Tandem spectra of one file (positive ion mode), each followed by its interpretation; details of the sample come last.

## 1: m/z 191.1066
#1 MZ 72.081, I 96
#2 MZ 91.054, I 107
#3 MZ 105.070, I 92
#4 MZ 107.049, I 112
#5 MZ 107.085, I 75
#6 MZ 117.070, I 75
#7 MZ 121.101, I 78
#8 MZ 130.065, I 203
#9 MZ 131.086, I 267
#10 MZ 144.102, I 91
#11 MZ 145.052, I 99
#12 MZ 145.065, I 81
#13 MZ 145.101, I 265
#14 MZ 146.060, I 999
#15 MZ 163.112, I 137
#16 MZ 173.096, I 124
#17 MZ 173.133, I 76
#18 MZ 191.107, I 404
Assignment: Ion formula C12H15O2+; adduct and structure open. Elutes at 8 s.

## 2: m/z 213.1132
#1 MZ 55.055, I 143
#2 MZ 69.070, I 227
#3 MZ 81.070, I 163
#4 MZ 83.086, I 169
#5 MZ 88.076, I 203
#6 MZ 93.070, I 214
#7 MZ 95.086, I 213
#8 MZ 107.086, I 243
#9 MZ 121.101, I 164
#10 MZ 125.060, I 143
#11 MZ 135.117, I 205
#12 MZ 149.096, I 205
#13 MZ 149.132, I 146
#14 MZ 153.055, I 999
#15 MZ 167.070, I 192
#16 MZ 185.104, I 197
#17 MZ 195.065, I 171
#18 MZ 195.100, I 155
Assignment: Ion C11H17O4+, likely [M+H]+ of C11H16O4; structure open. (p = 0.80). Elutes at 12 s.
Peaks:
- 55.055 C4H7+
- 69.070 C5H9+
- 81.070 C6H9+
- 83.086 C6H11+
- 93.070 C7H9+
- 95.086 C7H11+
- 107.086 C8H11+
- 121.101 C9H13+ loss of C2H4O4
- 125.060 C7H9O2+ loss of C4H8O2
- 135.117 C10H15+ loss of CH2O4
- 149.096 C10H13O+ loss of CH2O2 + H2O
- 153.055 C8H9O3+ loss of C3H8O
- 167.070 C9H11O3+ loss of C2H6O

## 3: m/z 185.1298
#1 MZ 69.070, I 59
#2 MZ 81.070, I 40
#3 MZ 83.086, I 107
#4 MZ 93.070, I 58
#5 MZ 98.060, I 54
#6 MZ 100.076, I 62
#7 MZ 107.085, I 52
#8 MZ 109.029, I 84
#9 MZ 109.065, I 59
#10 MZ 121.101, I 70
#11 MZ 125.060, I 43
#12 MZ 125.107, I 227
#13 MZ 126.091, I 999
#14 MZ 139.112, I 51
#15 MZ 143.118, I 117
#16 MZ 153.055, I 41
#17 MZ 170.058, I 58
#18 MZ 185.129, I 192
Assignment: Ion C9H17N2O2+, likely [M+H]+ of C9H16N2O2; structure open. (p = 0.81). Elutes at 4 s.
Chance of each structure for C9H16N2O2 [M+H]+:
- 36% N-[3-(2-oxopyrrolidin-1-yl)propyl]acetamide, CC(=O)NCCCN1CCCC1=O
- 64% none of these
Peaks:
- 69.070 C5H9+
- 83.086 C6H11+
- 93.070 C7H9+ loss of C2H8N2O2
- 98.060 C5H8NO+ loss of C4H9NO
- 100.076 C5H10NO+ loss of C4H7NO
- 107.085 C8H11+ loss of CH6N2O2
- 109.065 C7H9O+ loss of C2H8N2O
- 125.060 C7H9O2+ loss of C2H8N2
- 125.107 C7H13N2+ loss of C2H4O2
- 126.091 C7H12NO+ loss of C2H5NO
- 143.118 C7H15N2O+ loss of C2H2O
- 185.129 C9H17N2O2+ precursor

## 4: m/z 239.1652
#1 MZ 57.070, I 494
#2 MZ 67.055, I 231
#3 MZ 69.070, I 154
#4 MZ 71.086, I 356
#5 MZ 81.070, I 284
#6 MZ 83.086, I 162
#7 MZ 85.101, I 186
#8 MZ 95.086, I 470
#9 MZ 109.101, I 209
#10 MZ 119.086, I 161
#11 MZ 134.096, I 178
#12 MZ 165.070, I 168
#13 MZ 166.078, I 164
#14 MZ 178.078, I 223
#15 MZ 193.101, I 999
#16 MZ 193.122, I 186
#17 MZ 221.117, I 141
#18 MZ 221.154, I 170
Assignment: Ion formula C14H23O3+; adduct and structure open. (p = 0.99). Elutes at 7 s.
Peaks:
- 57.070 C4H9+
- 67.055 C5H7+
- 69.070 C5H9+
- 71.086 C5H11+
- 81.070 C6H9+
- 83.086 C6H11+
- 85.101 C6H13+
- 95.086 C7H11+
- 109.101 C8H13+
- 119.086 C9H11+
- 193.122 C12H17O2+ loss of C2H6O
- 221.154 C14H21O2+ loss of H2O

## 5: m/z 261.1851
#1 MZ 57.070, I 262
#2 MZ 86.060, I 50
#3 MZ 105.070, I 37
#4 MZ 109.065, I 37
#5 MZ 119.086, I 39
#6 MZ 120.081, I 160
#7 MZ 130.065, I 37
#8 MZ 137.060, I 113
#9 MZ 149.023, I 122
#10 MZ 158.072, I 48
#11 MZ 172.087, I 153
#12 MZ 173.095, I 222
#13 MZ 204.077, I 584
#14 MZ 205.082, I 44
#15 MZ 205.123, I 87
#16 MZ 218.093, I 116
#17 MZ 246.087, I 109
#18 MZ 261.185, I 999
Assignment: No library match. No formula scored well. Mass differences fit C4H8 to 205.123. Low-mass fragments fit 119.086 C9H11+, 105.070 C8H9+, 57.070 C4H9+. Elutes at 12 s.

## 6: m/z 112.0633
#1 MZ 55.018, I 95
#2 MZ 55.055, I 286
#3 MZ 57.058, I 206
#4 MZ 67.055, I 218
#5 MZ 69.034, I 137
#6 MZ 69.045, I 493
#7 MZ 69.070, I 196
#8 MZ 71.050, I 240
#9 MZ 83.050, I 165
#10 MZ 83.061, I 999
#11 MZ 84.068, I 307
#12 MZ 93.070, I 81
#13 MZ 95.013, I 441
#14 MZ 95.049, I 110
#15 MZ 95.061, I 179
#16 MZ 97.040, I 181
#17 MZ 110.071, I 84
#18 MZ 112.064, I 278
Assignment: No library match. No formula scored well. Mass differences fit CO to 84.068. Low-mass fragments fit 97.040 C4H5N2O+, 95.061 C5H7N2+, 83.061 C4H7N2+, 83.050 C5H7O+, 71.050 C4H7O+, 69.045 C3H5N2+, 69.034 C4H5O+, 67.055 C5H7+, 55.055 C4H7+, 55.018 C3H3O+. Elutes at 8 s.

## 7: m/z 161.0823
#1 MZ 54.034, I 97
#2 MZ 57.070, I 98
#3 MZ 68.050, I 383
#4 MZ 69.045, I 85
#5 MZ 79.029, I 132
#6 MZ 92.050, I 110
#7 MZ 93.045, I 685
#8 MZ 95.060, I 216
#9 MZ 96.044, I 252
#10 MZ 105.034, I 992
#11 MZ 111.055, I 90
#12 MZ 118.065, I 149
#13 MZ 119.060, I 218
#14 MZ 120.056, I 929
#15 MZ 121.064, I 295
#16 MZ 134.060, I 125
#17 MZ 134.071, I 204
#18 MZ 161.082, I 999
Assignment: Ion formula probably C8H9N4+. (p = 0.78). Elutes at 13 s.
Peaks:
- 54.034 C3H4N+
- 68.050 C4H6N+ loss of C4H3N3
- 69.045 C3H5N2+ loss of C5H4N2
- 79.029 C4H3N2+ loss of C4H6N2
- 92.050 C6H6N+ loss of C2H3N3
- 93.045 C5H5N2+ loss of C3H4N2
- 95.060 C5H7N2+ loss of C3H2N2
- 119.060 C7H7N2+ loss of CH2N2
- 120.056 C6H6N3+ loss of C2H3N
- 121.064 C6H7N3+•
- 134.071 C7H8N3+ loss of HCN
- 161.082 C8H9N4+ precursor

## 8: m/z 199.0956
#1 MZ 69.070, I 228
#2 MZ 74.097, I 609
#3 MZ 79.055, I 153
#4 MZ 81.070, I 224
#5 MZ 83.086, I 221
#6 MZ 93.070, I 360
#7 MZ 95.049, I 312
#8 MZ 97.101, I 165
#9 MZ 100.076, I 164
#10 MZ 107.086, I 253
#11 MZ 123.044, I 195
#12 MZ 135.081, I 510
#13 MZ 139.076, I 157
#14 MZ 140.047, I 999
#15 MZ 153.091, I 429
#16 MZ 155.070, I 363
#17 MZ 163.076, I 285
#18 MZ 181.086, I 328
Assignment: Ion C10H15O4+, likely [M+H]+ of C10H14O4; structure open. (p = 0.80). Elutes at 16 s.
Peaks:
- 69.070 C5H9+
- 79.055 C6H7+
- 81.070 C6H9+
- 83.086 C6H11+
- 93.070 C7H9+
- 95.049 C6H7O+
- 97.101 C7H13+
- 107.086 C8H11+ loss of C2H4O4
- 123.044 C7H7O2+ loss of C3H8O2
- 135.081 C9H11O+ loss of CH2O2 + H2O
- 139.076 C8H11O2+ loss of C2H4O2
- 140.047 C7H8O3+•
- 153.091 C9H13O2+ loss of CH2O2
- 155.070 C8H11O3+ loss of C2H4O
- 163.076 C10H11O2+ loss of 2 H2O
- 181.086 C10H13O3+ loss of H2O

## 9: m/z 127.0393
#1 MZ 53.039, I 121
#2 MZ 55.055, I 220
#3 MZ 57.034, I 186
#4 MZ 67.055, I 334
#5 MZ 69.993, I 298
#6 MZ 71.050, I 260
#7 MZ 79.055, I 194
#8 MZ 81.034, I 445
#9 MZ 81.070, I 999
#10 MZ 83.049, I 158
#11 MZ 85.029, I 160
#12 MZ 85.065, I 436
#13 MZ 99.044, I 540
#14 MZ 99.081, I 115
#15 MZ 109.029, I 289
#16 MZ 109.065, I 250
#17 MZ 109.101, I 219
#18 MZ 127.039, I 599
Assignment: Ion formula C6H7O3+; adduct and structure open. (p = 1.00). Elutes at 8 s.
Peaks:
- 53.039 C4H5+ loss of C2H2O3
- 55.055 C4H7+ loss of C2O3
- 57.034 C3H5O+ loss of C3H2O2
- 71.050 C4H7O+ loss of C2O2
- 81.034 C5H5O+ loss of CH2O2
- 83.049 C5H7O+ loss of CO2
- 85.029 C4H5O2+ loss of C2H2O
- 99.044 C5H7O2+ loss of CO
- 109.029 C6H5O2+ loss of H2O
- 127.039 C6H7O3+ precursor

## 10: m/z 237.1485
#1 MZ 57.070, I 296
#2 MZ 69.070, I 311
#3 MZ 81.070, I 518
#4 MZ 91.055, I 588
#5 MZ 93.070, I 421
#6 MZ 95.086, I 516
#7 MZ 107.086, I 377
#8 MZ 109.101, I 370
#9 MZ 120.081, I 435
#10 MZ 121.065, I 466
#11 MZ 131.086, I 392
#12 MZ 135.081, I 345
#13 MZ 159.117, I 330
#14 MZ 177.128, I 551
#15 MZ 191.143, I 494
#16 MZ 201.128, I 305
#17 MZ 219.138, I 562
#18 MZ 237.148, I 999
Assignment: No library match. No formula scored well. Mass differences fit H2O to 219.138, 2 H2O to 201.128, CH2O2 to 191.143, C2H4O2 to 177.128. Low-mass fragments fit 159.117 C12H15+, 131.086 C10H11+, 109.101 C8H13+, 107.086 C8H11+, 95.086 C7H11+, 93.070 C7H9+, 91.055 C7H7+, 81.070 C6H9+, 69.070 C5H9+, 57.070 C4H9+. Commonly read as 91.055 (benzyl or tropylium), though other structures fit. Elutes at 9 s.

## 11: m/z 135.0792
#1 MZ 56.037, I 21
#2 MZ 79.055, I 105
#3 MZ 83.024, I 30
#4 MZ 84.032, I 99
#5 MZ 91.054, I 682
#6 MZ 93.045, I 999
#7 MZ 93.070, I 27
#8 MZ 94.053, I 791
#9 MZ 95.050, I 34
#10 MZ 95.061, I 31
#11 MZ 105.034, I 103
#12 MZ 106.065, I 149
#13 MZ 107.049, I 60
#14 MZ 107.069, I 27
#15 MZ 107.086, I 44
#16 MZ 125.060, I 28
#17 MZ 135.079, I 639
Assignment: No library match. No formula scored well. Low-mass fragments fit 106.065 C7H8N+, 93.045 C5H5N2+, 91.054 C7H7+, 79.055 C6H7+. Commonly read as 91.054 (benzyl or tropylium), though other structures fit. Elutes at 3 s.

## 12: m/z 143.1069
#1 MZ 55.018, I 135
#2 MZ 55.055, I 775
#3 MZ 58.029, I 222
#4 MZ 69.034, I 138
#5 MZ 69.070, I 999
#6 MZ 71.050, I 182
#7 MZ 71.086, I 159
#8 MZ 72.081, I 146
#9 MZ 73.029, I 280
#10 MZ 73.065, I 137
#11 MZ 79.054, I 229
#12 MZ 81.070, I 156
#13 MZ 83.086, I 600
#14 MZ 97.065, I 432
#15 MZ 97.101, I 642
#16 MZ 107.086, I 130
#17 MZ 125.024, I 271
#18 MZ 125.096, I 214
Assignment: Ion C8H15O2+, likely [M+H]+ of C8H14O2; structure open. (p = 0.80). Elutes at 8 s.
Chance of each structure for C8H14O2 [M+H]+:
- 10% CCCC1CCCC(=O)O1
- 90% none of these
Peaks:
- 55.018 C3H3O+ loss of C5H12O
- 55.055 C4H7+ loss of C4H8O2
- 69.034 C4H5O+ loss of C4H10O
- 69.070 C5H9+ loss of C3H6O2
- 71.050 C4H7O+ loss of C4H8O
- 71.086 C5H11+ loss of C3H4O2
- 73.029 C3H5O2+ loss of C5H10
- 73.065 C4H9O+ loss of C4H6O
- 79.054 C6H7+ loss of C2H8O2
- 81.070 C6H9+ loss of C2H6O2
- 83.086 C6H11+ loss of C2H4O2
- 97.065 C6H9O+ loss of C2H6O
- 97.101 C7H13+ loss of CH2O2
- 107.086 C8H11+ loss of 2 H2O
- 125.096 C8H13O+ loss of H2O

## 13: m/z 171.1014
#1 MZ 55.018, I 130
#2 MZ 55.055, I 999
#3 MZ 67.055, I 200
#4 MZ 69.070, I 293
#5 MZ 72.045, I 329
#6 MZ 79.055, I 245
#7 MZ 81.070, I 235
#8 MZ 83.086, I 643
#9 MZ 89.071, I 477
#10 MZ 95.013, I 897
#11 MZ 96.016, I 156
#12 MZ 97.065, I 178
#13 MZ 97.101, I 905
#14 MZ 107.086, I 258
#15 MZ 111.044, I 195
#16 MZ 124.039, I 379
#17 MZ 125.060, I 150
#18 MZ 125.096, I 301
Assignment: Ion formula C9H15O3+; adduct and structure open. (p = 1.00). Elutes at 5 s.
Chance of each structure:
- 23% Azelaic acid, O=C(O)CCCCCCCC(=O)O as [M+H-H2O]+
- 4% 3-pentan-3-yloxolane-2,5-dione, CCC(CC)C1CC(=O)OC1=O as [M+H]+
- 73% none of these
Peaks:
- 55.018 C3H3O+
- 55.055 C4H7+
- 67.055 C5H7+
- 69.070 C5H9+
- 79.055 C6H7+ loss of C3H8O3
- 81.070 C6H9+ loss of C3H6O3
- 83.086 C6H11+ loss of C3H4O3
- 97.065 C6H9O+ loss of C3H6O2
- 97.101 C7H13+ loss of C2H2O3
- 107.086 C8H11+ loss of CH2O2 + H2O
- 111.044 C6H7O2+ loss of C3H8O
- 125.060 C7H9O2+ loss of C2H6O
- 125.096 C8H13O+ loss of CH2O2

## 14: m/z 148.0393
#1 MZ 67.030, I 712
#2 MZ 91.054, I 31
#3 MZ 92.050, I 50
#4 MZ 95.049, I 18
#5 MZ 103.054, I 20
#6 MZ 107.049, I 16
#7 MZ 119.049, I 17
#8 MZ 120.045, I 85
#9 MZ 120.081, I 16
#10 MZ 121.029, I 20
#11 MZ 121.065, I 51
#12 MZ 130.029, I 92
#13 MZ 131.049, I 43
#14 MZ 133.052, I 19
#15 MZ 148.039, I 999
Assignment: Ion formula C8H6NO2+; adduct and structure open. Elutes at 6 s.

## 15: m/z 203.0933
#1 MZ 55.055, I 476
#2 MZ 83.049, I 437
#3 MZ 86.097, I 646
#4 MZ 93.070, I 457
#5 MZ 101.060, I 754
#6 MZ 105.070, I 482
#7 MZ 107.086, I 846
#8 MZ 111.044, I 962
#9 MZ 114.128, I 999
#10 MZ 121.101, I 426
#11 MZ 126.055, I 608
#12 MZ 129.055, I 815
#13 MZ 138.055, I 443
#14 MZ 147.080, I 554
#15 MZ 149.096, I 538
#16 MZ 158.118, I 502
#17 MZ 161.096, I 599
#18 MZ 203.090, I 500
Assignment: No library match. No formula scored well. Low-mass fragments fit 126.055 C6H8NO2+, 121.101 C9H13+, 114.128 C7H16N+, 111.044 C6H7O2+, 107.086 C8H11+, 101.060 C5H9O2+, 93.070 C7H9+, 86.097 C5H12N+, 83.049 C5H7O+, 55.055 C4H7+. Commonly read as 86.097 (leucine or isoleucine immonium), though other structures fit. Elutes at 9 s.

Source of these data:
Organism: Homo sapiens
Acquired on: Q Exactive
Extract: methanol
Method: C18 positive ESI, Q Exactive
Material: urine
Clinical group: healthy
Data set: Amerindians UrbanizationGradient
Keywords: feces, urine, skin, urban
